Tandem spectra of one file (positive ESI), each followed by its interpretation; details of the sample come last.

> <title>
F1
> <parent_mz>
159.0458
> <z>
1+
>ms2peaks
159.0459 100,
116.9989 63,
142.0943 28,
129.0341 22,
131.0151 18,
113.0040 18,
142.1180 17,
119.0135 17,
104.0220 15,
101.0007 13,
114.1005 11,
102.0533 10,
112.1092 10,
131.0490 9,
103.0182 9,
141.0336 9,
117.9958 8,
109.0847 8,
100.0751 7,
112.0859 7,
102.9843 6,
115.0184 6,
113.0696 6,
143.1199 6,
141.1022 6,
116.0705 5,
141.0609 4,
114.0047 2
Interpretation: Neutral losses: C2H4 to 131.0151, CH2O to 129.0341, C3H6 to 116.9989, C2H6O to 113.0040. Fragments with one fitting formula: 113.0696 C5H9N2O+. No formula scored well. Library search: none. tR 490 s. Collision energy 10.

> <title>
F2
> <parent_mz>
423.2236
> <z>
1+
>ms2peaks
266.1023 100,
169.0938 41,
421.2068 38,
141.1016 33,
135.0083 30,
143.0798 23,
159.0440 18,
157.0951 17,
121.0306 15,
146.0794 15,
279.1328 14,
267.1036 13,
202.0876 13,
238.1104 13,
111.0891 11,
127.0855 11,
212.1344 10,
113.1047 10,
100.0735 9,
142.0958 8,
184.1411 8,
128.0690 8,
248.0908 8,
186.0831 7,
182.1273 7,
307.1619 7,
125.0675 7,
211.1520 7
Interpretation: Fragments with one fitting formula: 146.0794 C6H12NO3+, 143.0798 C6H11N2O2+, 142.0958 C6H12N3O+, 128.0690 C6H10NO2+, 127.0855 C6H11N2O+. No formula scored well. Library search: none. tR 494 s. Collision energy 31.

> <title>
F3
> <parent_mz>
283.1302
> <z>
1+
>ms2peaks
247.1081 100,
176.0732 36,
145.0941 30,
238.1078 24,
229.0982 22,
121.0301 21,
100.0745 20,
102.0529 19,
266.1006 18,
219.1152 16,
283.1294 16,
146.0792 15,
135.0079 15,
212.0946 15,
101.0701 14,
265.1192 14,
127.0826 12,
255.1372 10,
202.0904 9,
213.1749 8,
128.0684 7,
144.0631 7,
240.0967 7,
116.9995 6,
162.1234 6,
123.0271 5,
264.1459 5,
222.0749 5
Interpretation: Likely formula C10H22N2O5S ([M+H]+, ion C10H23N2O5S+). Estimated probability 0.76. tR 497 s. Collision energy 20.
Annotated peaks: 100.0745 C5H10NO+; 101.0701 C4H9N2O+; 116.9995 C4H5O2S+; 121.0301 C4H9O2S+; 123.0271 C3H7O5+; 146.0792 C6H12NO3+; 176.0732 C7H14NO2S+; 219.1152 C9H19N2O2S+ loss of CH2O2 + H2O; 229.0982 C10H17N2O2S+ loss of 3 H2O; 238.1078 C9H20NO4S+ loss of CH3NO; 247.1081 C10H19N2O3S+ loss of 2 H2O; 265.1192 C10H21N2O4S+ loss of H2O; 283.1294 C10H23N2O5S+ (precursor)

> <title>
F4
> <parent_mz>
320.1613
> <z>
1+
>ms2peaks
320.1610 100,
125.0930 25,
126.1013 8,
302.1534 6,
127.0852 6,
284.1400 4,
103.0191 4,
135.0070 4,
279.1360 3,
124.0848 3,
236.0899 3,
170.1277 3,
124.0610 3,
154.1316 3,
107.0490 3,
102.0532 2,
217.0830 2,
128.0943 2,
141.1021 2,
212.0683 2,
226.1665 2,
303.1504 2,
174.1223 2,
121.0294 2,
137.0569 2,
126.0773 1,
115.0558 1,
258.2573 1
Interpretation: Neutral losses: 2 H2O to 284.1400. Fragments with one fitting formula: 174.1223 C7H16N3O2+, 127.0852 C6H11N2O+, 126.1013 C6H12N3+. No formula scored well. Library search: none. tR 497 s. Collision energy 23.

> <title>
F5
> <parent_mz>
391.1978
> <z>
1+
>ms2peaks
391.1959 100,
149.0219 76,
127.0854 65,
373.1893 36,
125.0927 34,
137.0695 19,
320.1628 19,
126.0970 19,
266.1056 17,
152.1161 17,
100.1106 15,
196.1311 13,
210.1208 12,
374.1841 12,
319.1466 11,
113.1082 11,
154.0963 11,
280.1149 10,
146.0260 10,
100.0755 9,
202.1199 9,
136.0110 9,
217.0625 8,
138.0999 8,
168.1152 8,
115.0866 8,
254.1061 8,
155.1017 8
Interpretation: Fragments with one fitting formula: 154.0963 C7H12N3O+, 137.0695 C7H9N2O+, 127.0854 C6H11N2O+, 100.1106 C6H14N+. No formula scored well. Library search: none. tR 498 s. Collision energy 29.

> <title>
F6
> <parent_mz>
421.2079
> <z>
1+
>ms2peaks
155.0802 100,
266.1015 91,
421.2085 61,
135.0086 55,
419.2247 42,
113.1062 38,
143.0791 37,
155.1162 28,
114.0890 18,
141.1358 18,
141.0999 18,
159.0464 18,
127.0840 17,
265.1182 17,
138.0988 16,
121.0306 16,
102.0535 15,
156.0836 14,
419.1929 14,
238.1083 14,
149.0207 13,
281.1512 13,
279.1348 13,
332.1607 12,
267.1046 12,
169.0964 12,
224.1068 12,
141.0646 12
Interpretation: Fragments with one fitting formula: 155.1162 C8H15N2O+, 155.0802 C7H11N2O2+, 141.0646 C6H9N2O2+, 113.1062 C6H13N2+, 102.0535 C4H8NO2+. No formula scored well. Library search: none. tR 498 s. Collision energy 31.

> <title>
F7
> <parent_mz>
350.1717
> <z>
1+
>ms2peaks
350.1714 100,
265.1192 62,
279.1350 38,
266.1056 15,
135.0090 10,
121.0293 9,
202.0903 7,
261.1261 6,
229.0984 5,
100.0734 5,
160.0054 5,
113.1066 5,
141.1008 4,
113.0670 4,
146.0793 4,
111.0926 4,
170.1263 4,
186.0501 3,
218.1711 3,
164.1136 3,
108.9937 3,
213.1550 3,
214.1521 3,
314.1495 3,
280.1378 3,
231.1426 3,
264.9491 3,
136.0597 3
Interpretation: Reads as iron adduct ion (FeC15H34O5+). Estimated probability 0.57. tR 501 s. Collision energy 26.

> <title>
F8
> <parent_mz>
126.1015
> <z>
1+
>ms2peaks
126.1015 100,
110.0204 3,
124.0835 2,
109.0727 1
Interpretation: Tentative composition C6H12N3+. Possibly formed in the source. tR 501 s. Collision energy 8.

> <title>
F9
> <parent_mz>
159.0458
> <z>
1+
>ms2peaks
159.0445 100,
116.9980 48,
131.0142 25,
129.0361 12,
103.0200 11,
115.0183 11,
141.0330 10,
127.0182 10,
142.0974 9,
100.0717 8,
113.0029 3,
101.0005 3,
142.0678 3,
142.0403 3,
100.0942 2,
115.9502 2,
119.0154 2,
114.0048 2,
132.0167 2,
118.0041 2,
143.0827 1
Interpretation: Neutral losses: C2H4 to 131.0142, CH2O to 129.0361, C3H6 to 116.9980. No formula scored well. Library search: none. tR 501 s. Collision energy 10.

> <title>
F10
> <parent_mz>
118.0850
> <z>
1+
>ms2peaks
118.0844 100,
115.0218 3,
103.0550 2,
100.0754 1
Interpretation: Composition C5H12NO2+; not identified further. A better scan would help confirm this. tR 502 s. Collision energy 7.

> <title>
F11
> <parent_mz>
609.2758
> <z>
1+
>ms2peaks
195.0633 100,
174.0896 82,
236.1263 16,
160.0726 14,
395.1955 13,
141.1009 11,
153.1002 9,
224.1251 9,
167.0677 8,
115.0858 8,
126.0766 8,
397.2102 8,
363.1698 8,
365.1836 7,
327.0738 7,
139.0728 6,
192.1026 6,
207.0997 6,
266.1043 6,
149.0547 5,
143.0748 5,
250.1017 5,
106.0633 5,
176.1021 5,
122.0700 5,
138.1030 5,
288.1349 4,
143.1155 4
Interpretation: [M+H]+ of C33H40N2O9, probably Reserpine, COC(=O)C1C2CC3c4[nH]c5cc(OC)ccc5c4CCN3CC2CC(OC(=O)c2cc(OC)c(OC)c(OC)c2)C1OC. Estimated probability 0.72. tR 504 s. Collision energy 46.
Possible structures for C33H40N2O9 [M+H]+ (probability): Reserpine, COC(=O)C1C2CC3c4[nH]c5cc(OC)ccc5c4CCN3CC2CC(OC(=O)c2cc(OC)c(OC)c(OC)c2)C1OC: 72%; Methoserpidine, COC(=O)C1C2CC3c4[nH]c5ccc(OC)cc5c4CCN3CC2CC(OC(=O)c2cc(OC)c(OC)c(OC)c2)C1OC: 22%; not listed: 6%
Annotated peaks: 106.0633 C7H8N+; 115.0858 C5H11N2O+; 141.1009 C7H13N2O+; 149.0547 C4H9N2O4+; 153.1002 C8H13N2O+; 174.0896 C11H12NO+; 195.0633 C10H11O4+ (piece *C(=O)c1cc(OC)c(OC)c(OC)c1); 207.0997 C12H15O3+; 236.1263 C13H18NO3+; 288.1349 C20H18NO+; 327.0738 C20H11N2O3+; 365.1836 C22H25N2O3+; 395.1955 C28H27O2+

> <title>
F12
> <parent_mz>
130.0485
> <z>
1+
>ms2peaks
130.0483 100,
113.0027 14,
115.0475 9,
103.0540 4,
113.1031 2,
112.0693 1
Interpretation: Tentative composition C5H8NO3+. Possibly formed in the source. tR 505 s. Collision energy 8.

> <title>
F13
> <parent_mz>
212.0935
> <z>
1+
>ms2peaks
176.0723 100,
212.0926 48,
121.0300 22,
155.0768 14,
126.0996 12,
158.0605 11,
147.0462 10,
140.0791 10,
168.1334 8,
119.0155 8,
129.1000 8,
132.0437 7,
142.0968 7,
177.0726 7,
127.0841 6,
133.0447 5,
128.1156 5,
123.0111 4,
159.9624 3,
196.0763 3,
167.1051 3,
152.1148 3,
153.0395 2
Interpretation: Neutral losses: 2 H2O to 176.0723, C3H9NO2 to 121.0300. No formula scored well. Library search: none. tR 508 s. Collision energy 14.5.

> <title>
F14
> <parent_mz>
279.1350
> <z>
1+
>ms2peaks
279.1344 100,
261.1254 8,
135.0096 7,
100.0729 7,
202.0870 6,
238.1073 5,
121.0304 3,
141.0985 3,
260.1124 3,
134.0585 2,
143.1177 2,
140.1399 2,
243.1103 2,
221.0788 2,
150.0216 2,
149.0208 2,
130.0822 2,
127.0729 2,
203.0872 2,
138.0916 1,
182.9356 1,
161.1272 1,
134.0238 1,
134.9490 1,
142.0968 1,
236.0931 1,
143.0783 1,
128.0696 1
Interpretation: Neutral losses: H2O to 261.1254. Fragments with one fitting formula: 161.1272 C7H17N2O2+, 128.0696 C6H10NO2+. No formula scored well. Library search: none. tR 508 s. Collision energy 20.

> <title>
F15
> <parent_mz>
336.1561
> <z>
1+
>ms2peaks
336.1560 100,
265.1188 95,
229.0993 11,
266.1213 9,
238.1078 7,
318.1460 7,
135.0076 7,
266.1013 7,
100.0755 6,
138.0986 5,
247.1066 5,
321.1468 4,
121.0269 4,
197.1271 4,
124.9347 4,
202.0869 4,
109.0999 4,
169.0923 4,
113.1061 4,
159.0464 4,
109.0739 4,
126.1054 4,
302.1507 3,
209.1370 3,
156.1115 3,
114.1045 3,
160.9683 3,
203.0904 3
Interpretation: Tentative formulas, best first: C13H26N3O5S+ 0.17. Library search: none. tR 509 s. Collision energy 24.

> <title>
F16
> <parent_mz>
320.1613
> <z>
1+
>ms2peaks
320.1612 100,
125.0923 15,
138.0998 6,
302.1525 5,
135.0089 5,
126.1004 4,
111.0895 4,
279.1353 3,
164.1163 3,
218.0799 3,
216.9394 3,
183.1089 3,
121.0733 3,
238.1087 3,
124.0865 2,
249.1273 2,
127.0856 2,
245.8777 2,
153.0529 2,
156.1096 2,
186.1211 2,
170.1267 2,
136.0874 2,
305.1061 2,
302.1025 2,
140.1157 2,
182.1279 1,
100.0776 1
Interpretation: Fragments with one fitting formula: 170.1267 C8H16N3O+, 164.1163 C9H14N3+, 127.0856 C6H11N2O+. No formula scored well. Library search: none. tR 509 s. Collision energy 23.

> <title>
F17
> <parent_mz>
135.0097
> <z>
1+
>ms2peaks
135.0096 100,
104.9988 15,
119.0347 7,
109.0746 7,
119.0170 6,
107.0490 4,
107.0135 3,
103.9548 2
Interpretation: Neutral losses: CH2O to 104.9988. No formula scored well. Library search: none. tR 509 s. Collision energy 8.

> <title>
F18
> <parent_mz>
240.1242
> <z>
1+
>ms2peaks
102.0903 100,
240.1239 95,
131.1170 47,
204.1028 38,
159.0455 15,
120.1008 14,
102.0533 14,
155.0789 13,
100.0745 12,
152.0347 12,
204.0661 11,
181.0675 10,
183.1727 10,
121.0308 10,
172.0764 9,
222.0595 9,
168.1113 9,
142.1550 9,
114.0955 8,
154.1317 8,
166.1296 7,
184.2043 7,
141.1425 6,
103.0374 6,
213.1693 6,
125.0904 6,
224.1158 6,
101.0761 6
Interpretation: Neutral losses: 2 H2O to 204.1028. Fragments with one fitting formula: 120.1008 C5H14NO2+, 102.0903 C5H12NO+. No formula scored well. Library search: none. tR 510 s. Collision energy 17.

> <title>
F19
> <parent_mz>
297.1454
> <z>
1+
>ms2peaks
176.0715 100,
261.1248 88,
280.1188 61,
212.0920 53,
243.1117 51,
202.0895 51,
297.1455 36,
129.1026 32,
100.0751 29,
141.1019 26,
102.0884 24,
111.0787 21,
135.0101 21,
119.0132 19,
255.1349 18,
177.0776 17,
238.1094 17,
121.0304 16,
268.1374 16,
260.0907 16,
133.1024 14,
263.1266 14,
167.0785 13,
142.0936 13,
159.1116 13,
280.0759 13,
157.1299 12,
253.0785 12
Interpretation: Neutral losses: NH3 to 280.1188, 2 H2O to 261.1248, C2H2O to 255.1349. Fragments with one fitting formula: 159.1116 C7H15N2O2+, 100.0751 C5H10NO+. No formula scored well. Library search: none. tR 512 s. Collision energy 21.

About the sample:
Sample origin: Homo sapiens
MS platform: Agilent 6550 QTOF
Material: follicular fluid
Method: HILIC positive mode
This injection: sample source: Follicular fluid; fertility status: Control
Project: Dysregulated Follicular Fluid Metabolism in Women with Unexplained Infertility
